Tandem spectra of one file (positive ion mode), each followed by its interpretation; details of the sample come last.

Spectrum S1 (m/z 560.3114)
86.097|884 (C5H12N+)
104.107|1000 (C5H14NO+)
112.896|254
114.893|80
125.000|74
162.956|837 (C2H5KO4P+)
184.073|571
185.077|35
339.289|175
501.237|130
Interpretation: Likely formula C26H52NO7P ([M+K]+, ion C26H52KNO7P+). Likely class: Glycerophospholipids. Estimated probability 0.89. It comes off at 13.9 min.

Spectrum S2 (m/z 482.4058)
86.097|57
89.060|1000
104.107|677
105.111|241
112.896|64
133.086|736
177.112|143
184.073|98
186.078|41
283.175|123 (C12H27O7+)
Interpretation: Best ion formula, uncertain: C25H56NO7+. Estimated probability 0.76. It comes off at 13.9 min.

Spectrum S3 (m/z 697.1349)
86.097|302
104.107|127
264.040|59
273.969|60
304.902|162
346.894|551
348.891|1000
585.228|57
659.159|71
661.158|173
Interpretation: By mass alone: 104.107 C5H14NO+, 86.097 C5H12N+. It comes off at 14.0 min.

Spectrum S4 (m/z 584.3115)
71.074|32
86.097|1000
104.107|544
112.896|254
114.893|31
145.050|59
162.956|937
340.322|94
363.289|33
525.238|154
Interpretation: By mass alone: 104.107 C5H14NO+, 86.097 C5H12N+. Commonly read as 104.107 (choline), 86.097 (leucine or isoleucine immonium), though other structures fit. It comes off at 14.1 min.

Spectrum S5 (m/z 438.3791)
57.071|21
71.086|26
89.060|1000
112.896|51
114.893|30
133.086|767
151.097|58 (C6H15O4+)
177.112|103
195.123|60 (C8H19O5+)
239.149|311 (C10H23O6+)
Interpretation: Likely formula C23H48O6 ([M+NH4]+, ion C23H52NO6+). Likely class: Organooxygen compounds. Estimated probability 0.90. It comes off at 14.1 min.
Ranked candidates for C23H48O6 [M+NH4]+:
  2-[2-[2-[2-(2-tridecoxyethoxy)ethoxy]ethoxy]ethoxy]ethanol, CCCCCCCCCCCCCOCCOCCOCCOCCOCCO 13%
  CCCCCCCCCCCC(C)OCCOCCOCCOCCOCCO (in silico) 8%
  CCCCCCCC(CCCCC)OCCOCCOCCOCCOCCO 3%
  none of these 76%

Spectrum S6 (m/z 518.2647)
80.989|89
86.097|131 (C5H12N+)
104.107|744 (C5H14NO+)
112.896|225
146.982|105
179.982|1000 (C2H8KNO4P+)
184.073|124 (C9H12O4+•)
339.289|220
439.713|102
459.248|433
Interpretation: A weak lead: LPC 15:1, C23H46NO7P, [M+K]+. Estimated probability 0.51. It comes off at 14.2 min.

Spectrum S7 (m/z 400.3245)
60.045|984 (C2H6NO+)
71.086|127 (C5H11+)
95.086|72 (C7H11+)
111.044|82 (C6H7O2+)
129.055|115
297.262|111 (C19H37S+)
297.298|134
334.310|190
382.314|198 (C23H44NOS+ loss of H2O)
400.325|1000 (C23H46NO2S+ precursor)
Interpretation: Best ion formula, uncertain: C23H46NO2S+. Estimated probability 0.80. It comes off at 14.2 min.

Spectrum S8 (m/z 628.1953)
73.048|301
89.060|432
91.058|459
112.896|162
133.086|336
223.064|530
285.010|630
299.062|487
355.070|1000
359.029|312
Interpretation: Likely siloxane background ion. Estimated probability 0.95. It comes off at 14.4 min.

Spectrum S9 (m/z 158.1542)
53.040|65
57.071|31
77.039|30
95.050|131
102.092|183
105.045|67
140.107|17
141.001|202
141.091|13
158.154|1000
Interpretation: Likely formula C9H19NO ([M+H]+, ion C9H20NO+). It comes off at 14.4 min.

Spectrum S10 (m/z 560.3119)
71.074|20
86.097|921 (C5H12N+)
104.107|509 (C5H14NO+)
112.896|145
162.956|1000 (C2H5KO4P+)
184.074|513
262.758|23
339.289|146
501.239|160 (C23H43KO7P+ loss of C3H9N)
Interpretation: Likely formula C26H52NO7P ([M+K]+, ion C26H52KNO7P+). Likely class: Glycerophospholipids. Estimated probability 0.90. It comes off at 14.4 min.

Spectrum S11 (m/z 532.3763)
60.082|33
86.097|105 (C5H12N+)
104.107|1000 (C5H14NO+)
112.896|35
114.893|25
125.000|25
168.078|40
184.074|164 (C5H15NO4P+)
473.264|117
532.378|39 (C28H55NO6P+ precursor)
Interpretation: A weak lead: LPC O-20:3, C28H54NO6P, [M+H]+. Estimated probability 0.79. It comes off at 14.6 min.

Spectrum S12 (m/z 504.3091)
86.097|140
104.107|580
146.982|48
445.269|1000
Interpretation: Best ion formula, uncertain: C25H47NO7P+. A better scan would help confirm this. It comes off at 14.6 min.

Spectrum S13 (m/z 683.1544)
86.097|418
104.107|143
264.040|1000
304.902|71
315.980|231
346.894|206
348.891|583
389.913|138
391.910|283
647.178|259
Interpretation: By mass alone: 104.107 C5H14NO+, 86.097 C5H12N+. Commonly read as 86.097 (leucine or isoleucine immonium), though other structures fit. It comes off at 14.7 min.

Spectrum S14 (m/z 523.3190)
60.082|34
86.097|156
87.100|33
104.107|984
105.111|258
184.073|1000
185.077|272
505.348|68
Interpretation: By mass alone: 104.107 C5H14NO+, 86.097 C5H12N+. Commonly read as 104.107 (choline), though other structures fit. It comes off at 14.7 min.

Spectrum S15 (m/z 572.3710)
60.082|23
86.097|105 (C5H12N+)
104.107|347 (C5H14NO+)
146.982|173
147.985|26
148.986|31
184.073|1000 (C5H15NO4P+)
367.312|48
513.286|40
554.360|23
Interpretation: A weak lead: LPC 22:4, C30H54NO7P, [M+H]+. Estimated probability 0.51. It comes off at 14.7 min.

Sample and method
Study organism: Bathymodiolus antarcticus|1684310
Mass spectrometer: Q Exactive
Preparation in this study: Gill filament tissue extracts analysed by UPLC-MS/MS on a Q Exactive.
Sample metadata: material: gill filament
Data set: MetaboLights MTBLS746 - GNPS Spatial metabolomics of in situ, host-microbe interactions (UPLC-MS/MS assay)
